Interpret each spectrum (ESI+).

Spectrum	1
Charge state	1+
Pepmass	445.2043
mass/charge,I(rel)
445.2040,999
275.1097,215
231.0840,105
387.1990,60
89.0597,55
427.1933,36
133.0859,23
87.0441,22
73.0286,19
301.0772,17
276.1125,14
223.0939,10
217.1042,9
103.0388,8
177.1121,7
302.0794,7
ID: Likely formula C19H34O10 ([M+Na]+, ion C19H34NaO10+). Elutes at 3.9 min.
Peaks: 73.0286: C3H5O2+; 87.0441: C4H7O2+; 89.0597: C4H9O2+; 217.1042: C8H18NaO5+; 223.0939: C10H16NaO4+; 231.0840: C8H16NaO6+; 275.1097: C10H20NaO7+; 387.1990: C17H32NaO8+ (C2H2O2 lost); 427.1933: C19H32NaO9+ (H2O lost); 445.2040: C19H34NaO10+ precursor

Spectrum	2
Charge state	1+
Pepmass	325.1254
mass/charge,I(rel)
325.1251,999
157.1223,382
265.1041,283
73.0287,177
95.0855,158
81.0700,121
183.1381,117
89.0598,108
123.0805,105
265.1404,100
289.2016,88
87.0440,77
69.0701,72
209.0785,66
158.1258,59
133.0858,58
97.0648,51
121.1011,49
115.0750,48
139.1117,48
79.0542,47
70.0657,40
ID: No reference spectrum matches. No formula scored well. Neutral losses: C2H4O2 to 265.1041. Low-mass fragments fit 157.1223 C9H17O2+, 139.1117 C9H15O+, 123.0805 C8H11O+, 121.1011 C9H13+, 115.0750 C6H11O2+, 97.0648 C6H9O+, 95.0855 C7H11+, 89.0598 C4H9O2+, 87.0440 C4H7O2+, 81.0700 C6H9+, 79.0542 C6H7+, 73.0287 C3H5O2+, 69.0701 C5H9+. Possible markers: 89.0598 (polyethylene glycol unit). Elutes at 3.8 min.

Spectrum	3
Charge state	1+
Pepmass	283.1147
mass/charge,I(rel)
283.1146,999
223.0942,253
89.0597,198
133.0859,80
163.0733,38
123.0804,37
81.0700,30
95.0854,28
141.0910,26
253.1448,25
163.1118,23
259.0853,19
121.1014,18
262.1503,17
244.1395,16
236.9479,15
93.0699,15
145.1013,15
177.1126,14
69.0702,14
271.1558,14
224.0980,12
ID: Likely formula C12H20O6 ([M+Na]+, ion C12H20NaO6+). Elutes at 3.7 min.
Peaks: 69.0702: C5H9+; 81.0700: C6H9+; 89.0597: C4H9O2+; 93.0699: C7H9+; 95.0854: C7H11+; 121.1014: C9H13+; 123.0804: C8H11O+; 141.0910: C8H13O2+; 145.1013: C11H13+; 163.0733: C8H12NaO2+; 163.1118: C11H15O+; 177.1126: C8H17O4+; 223.0942: C10H16NaO4+ (C2H4O2 lost); 283.1146: C12H20NaO6+ precursor

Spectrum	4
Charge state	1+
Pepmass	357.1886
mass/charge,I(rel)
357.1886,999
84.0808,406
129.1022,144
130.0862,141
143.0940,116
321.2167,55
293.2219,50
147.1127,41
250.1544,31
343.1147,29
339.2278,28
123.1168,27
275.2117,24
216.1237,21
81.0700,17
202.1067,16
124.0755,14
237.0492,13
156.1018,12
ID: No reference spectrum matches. No formula scored well. Low-mass fragments fit 147.1127 C6H15N2O2+, 130.0862 C6H12NO2+, 129.1022 C6H13N2O+, 123.1168 C9H15+, 84.0808 C5H10N+. Possible markers: 84.0808 (lysine or pipecolate immonium). Elutes at 4.0 min.

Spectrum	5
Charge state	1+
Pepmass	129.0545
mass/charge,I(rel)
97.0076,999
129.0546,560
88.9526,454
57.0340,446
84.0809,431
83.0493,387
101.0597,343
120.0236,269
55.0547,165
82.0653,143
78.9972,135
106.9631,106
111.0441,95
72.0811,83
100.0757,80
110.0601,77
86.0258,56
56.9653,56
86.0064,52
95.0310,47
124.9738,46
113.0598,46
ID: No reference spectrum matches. No formula scored well. Neutral losses: CO to 101.0597, CH2O2 to 83.0493, C2H2O3 to 55.0547. Low-mass fragments fit 111.0441 C6H7O2+, 101.0597 C5H9O2+, 83.0493 C5H7O+, 57.0340 C3H5O+, 55.0547 C4H7+. Elutes at 3.7 min.

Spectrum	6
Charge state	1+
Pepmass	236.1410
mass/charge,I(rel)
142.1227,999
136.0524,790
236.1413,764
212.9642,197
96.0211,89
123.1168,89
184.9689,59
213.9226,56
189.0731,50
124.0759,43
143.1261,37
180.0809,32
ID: Ion formula probably C11H23ClNO2+. A better scan would help confirm this. Elutes at 3.9 min.
Peaks: 96.0211: C2H7ClNO+; 123.1168: C9H15+; 136.0524: C5H11ClNO+; 142.1227: C8H16NO+ (C3H7ClO lost); 236.1413: C11H23ClNO2+ precursor
Chance of each structure for C11H22ClNO2 [M+H]+: CC1(C)CC(O)CC(C)(C)N1OCCCl (in silico): 12%; something else: 88%

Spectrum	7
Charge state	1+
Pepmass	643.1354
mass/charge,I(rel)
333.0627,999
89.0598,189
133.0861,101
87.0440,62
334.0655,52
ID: Likely Sulfadimethoxine, COc1cc(NS(=O)(=O)c2ccc(N)cc2)nc(OC)n1 (C12H14N4O4S, [2M+Na]+). Likely class: Benzene and substituted derivatives. Another ion of the same compound would help confirm this. Elutes at 3.6 min.
Peaks: 87.0440: C4H7O2+; 89.0598: C4H9O2+

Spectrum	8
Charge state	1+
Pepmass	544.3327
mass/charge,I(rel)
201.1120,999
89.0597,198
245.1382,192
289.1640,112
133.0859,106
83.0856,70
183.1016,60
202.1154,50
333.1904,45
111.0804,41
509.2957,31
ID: Tentatively O=C(CCCCCCC(=O)OCCOCCOCCOCCO)OCCOCCOCCOCCO (C24H46O12, [M+NH4]+). Likely class: Fatty Acyls. Elutes at 3.7 min.
Peaks: 83.0856: C6H11+; 89.0597: C4H9O2+; 111.0804: C7H11O+; 183.1016: C10H15O3+; 201.1120: C10H17O4+; 245.1382: C12H21O5+; 289.1640: C14H25O6+
Chance of each structure for C24H46O12 [M+NH4]+: O=C(CCCCCCC(=O)OCCOCCOCCOCCO)OCCOCCOCCOCCO: 62%; something else: 38%

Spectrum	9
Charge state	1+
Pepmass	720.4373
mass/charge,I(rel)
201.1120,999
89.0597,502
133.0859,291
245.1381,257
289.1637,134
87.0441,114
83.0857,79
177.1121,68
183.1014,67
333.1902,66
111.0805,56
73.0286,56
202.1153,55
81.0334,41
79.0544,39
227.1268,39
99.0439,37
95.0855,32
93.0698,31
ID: Likely formula C32H62O16 ([M+NH4]+, ion C32H66NO16+). Elutes at 4.0 min.
Peaks: 73.0286: C3H5O2+; 81.0334: C5H5O+; 83.0857: C6H11+; 87.0441: C4H7O2+; 89.0597: C4H9O2+; 111.0805: C7H11O+; 177.1121: C8H17O4+; 183.1014: C10H15O3+; 201.1120: C10H17O4+; 245.1381: C12H21O5+; 289.1637: C14H25O6+; 333.1902: C16H29O7+
Chance of each structure for C32H62O16 [M+NH4]+: O=C(CCCCCCC(=O)OCCOCCOCCOCCOCCOCCO)OCCOCCOCCOCCOCCOCCO (in silico): 8%; O=C(O)CCCCCCC(=O)OCCOCCOCCOCCOCCOCCOCCOCCOCCOCCOCCOCCO (in silico): 8%; something else: 84%

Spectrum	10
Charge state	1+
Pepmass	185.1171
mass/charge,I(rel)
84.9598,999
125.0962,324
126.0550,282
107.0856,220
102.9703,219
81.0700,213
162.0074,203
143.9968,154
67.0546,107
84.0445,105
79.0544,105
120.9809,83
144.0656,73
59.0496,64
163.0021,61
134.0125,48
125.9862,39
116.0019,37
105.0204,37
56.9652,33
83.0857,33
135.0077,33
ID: Likely formula C10H16O3 ([M+H]+, ion C10H17O3+). Much of the strong signal is not assigned to this ion. Elutes at 3.7 min.

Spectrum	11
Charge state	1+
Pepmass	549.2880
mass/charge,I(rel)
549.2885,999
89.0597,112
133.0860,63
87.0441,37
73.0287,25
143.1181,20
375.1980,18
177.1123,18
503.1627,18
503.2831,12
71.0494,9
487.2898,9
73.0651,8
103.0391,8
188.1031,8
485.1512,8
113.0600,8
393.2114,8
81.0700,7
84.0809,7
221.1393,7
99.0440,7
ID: Tentatively O=C(CCCCCCC(=O)OCCOCCOCCOCCO)OCCOCCOCCOCCO (C24H46O12, [M+Na]+). Another ion of the same compound would help confirm this. Elutes at 3.8 min.
Peaks: 71.0494: C4H7O+; 73.0287: C3H5O2+; 73.0651: C4H9O+; 81.0700: C6H9+; 87.0441: C4H7O2+; 89.0597: C4H9O2+; 99.0440: C5H7O2+; 103.0391: C4H7O3+; 113.0600: C6H9O2+; 177.1123: C8H17O4+; 221.1393: C10H21O5+; 375.1980: C16H32NaO8+; 393.2114: C18H33O9+; 503.2831: C23H44NaO10+ (CH2O2 lost); 549.2885: C24H46NaO12+ precursor

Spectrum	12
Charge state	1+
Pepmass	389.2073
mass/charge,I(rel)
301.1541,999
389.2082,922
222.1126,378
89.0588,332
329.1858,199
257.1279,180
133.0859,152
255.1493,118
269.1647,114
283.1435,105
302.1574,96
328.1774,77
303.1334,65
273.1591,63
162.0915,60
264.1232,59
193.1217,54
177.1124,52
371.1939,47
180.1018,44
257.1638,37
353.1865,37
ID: Ion formula probably C21H29N2O5+. Elutes at 3.7 min.
Peaks: 162.0915: C10H12NO+; 180.1018: C10H14NO2+; 193.1217: C12H17O2+; 222.1126: C12H16NO3+; 255.1493: C16H19N2O+; 257.1279: C15H17N2O2+; 264.1232: C14H18NO4+; 269.1647: C17H21N2O+; 273.1591: C16H21N2O2+; 283.1435: C17H19N2O2+; 301.1541: C17H21N2O3+ (C4H8O2 lost); 303.1334: C16H19N2O4+ (C5H10O lost); 329.1858: C19H25N2O3+ (C2H4O2 lost); 389.2082: C21H29N2O5+ precursor

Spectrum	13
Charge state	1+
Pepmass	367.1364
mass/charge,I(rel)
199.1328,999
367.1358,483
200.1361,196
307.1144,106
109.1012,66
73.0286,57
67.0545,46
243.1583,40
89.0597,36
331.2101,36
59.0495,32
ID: Likely formula C16H24O8 ([M+Na]+, ion C16H24NaO8+). Elutes at 4.0 min.
Peaks: 67.0545: C5H7+; 73.0286: C3H5O2+; 109.1012: C8H13+; 199.1328: C11H19O3+; 243.1583: C13H23O4+; 307.1144: C14H20NaO6+ (C2H4O2 lost); 367.1358: C16H24NaO8+ precursor

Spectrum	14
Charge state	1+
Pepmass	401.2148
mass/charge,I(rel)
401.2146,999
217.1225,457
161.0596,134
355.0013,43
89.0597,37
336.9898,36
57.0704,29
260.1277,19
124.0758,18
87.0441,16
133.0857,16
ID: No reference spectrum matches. No formula scored well. Low-mass fragments fit 89.0597 C4H9O2+, 57.0704 C4H9+. Elutes at 4.1 min.

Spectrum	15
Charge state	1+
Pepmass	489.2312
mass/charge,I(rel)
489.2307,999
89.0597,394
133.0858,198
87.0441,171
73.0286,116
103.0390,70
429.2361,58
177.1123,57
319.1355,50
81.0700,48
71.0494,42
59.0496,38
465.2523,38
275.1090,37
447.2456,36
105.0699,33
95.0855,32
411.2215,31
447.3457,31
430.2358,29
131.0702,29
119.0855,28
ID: Likely formula C21H38O11 ([M+Na]+, ion C21H38NaO11+). A better scan would help confirm this. Elutes at 4.0 min.
Peaks: 59.0496: C3H7O+; 71.0494: C4H7O+; 73.0286: C3H5O2+; 81.0700: C6H9+; 87.0441: C4H7O2+; 89.0597: C4H9O2+; 95.0855: C7H11+; 103.0390: C4H7O3+; 105.0699: C8H9+; 119.0855: C9H11+; 131.0702: C6H11O3+; 177.1123: C8H17O4+; 319.1355: C12H24NaO8+; 411.2215: C18H35O10+ (C3H3NaO lost); 489.2307: C21H38NaO11+ precursor

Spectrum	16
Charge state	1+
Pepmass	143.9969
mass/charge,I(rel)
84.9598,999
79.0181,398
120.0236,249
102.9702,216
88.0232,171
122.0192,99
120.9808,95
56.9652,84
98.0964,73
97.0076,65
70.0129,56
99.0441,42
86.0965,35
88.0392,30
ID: Reads as inorganic or metal-containing ion. A better scan would help confirm this. Elutes at 3.8 min.

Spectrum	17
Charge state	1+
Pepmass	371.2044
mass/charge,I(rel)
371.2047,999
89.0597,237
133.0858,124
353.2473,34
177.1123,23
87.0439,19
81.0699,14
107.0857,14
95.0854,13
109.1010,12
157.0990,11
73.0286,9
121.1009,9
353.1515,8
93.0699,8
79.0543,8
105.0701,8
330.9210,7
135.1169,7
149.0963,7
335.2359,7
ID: Ion formula probably C22H28NO4+. The selected precursor is its M+1 isotope peak. Elutes at 4.0 min.

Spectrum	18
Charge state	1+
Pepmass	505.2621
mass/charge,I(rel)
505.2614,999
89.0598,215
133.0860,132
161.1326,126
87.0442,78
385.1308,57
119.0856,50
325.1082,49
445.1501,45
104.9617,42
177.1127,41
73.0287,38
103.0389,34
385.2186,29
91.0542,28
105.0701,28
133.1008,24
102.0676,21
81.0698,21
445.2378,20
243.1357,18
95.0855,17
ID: Likely formula C22H42O11 ([M+Na]+, ion C22H42NaO11+). Another ion of the same compound would help confirm this. Elutes at 3.7 min.
Peaks: 73.0287: C3H5O2+; 81.0698: C6H9+; 87.0442: C4H7O2+; 89.0598: C4H9O2+; 91.0542: C7H7+; 95.0855: C7H11+; 103.0389: C4H7O3+; 105.0701: C8H9+; 119.0856: C9H11+; 161.1326: C12H17+; 177.1127: C8H17O4+; 385.2186: C18H34NaO7+; 505.2614: C22H42NaO11+ precursor

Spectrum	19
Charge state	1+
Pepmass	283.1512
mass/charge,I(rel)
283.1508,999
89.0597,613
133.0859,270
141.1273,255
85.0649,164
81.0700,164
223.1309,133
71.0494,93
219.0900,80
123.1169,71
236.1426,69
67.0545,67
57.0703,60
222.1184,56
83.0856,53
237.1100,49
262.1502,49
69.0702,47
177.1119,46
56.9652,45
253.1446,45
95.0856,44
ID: Ion formula probably C13H24NaO5+. Elutes at 4.1 min.
Peaks: 57.0703: C4H9+; 67.0545: C5H7+; 69.0702: C5H9+; 71.0494: C4H7O+; 81.0700: C6H9+; 83.0856: C6H11+; 85.0649: C5H9O+; 89.0597: C4H9O2+; 95.0856: C7H11+; 123.1169: C9H15+; 141.1273: C9H17O+; 177.1119: C8H17O4+; 223.1309: C11H20NaO3+ (C2H4O2 lost); 237.1100: C11H18NaO4+ (C2H6O lost); 283.1508: C13H24NaO5+ precursor

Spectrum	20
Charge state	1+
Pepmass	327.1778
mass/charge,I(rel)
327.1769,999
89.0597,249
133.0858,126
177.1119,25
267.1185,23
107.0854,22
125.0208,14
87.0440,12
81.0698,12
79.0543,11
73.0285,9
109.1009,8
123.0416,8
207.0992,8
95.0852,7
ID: Likely formula C15H28O6 ([M+Na]+, ion C15H28NaO6+). A better scan would help confirm this. Elutes at 3.9 min.
Peaks: 79.0543: C6H7+; 81.0698: C6H9+; 87.0440: C4H7O2+; 89.0597: C4H9O2+; 107.0854: C8H11+; 125.0208: C4H6NaO3+; 177.1119: C8H17O4+; 327.1769: C15H28NaO6+ precursor

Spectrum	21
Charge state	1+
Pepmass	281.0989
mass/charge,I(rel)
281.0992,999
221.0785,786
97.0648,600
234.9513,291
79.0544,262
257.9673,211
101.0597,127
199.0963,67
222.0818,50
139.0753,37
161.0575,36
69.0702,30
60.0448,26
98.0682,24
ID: Likely formula C12H18O6 ([M+Na]+, ion C12H18NaO6+). Elutes at 3.9 min.
Peaks: 79.0544: C6H7+; 97.0648: C6H9O+; 101.0597: C5H9O2+; 139.0753: C8H11O2+; 161.0575: C8H10NaO2+; 199.0963: C10H15O4+ (C2H3NaO2 lost); 221.0785: C10H14NaO4+ (C2H4O2 lost); 281.0992: C12H18NaO6+ precursor
Chance of each structure for C12H18O6 [M+Na]+: (2,3-diacetyloxycyclohexyl) acetate, CC(=O)OC1CCCC(OC(C)=O)C1OC(C)=O: 6%; [(2R,3S)-2,3-diacetyloxyhex-5-enyl] acetate, C=CCC(OC(C)=O)C(COC(C)=O)OC(C)=O: 4%; something else: 90%

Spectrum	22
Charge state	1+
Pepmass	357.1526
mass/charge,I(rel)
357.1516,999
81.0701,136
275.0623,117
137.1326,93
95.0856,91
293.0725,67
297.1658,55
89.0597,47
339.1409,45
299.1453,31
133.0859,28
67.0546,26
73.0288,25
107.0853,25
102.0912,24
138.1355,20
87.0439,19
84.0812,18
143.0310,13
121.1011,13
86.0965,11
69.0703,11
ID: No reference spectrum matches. No formula scored well. Low-mass fragments fit 137.1326 C10H17+, 121.1011 C9H13+, 107.0853 C8H11+, 102.0912 C5H12NO+, 95.0856 C7H11+, 89.0597 C4H9O2+, 87.0439 C4H7O2+, 86.0965 C5H12N+, 84.0812 C5H10N+, 81.0701 C6H9+, 73.0288 C3H5O2+, 69.0703 C5H9+, 67.0546 C5H7+. Possible markers: 89.0597 (polyethylene glycol unit). Elutes at 3.7 min.

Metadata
Source: Homo sapiens
Acquired on: Q Exactive
Study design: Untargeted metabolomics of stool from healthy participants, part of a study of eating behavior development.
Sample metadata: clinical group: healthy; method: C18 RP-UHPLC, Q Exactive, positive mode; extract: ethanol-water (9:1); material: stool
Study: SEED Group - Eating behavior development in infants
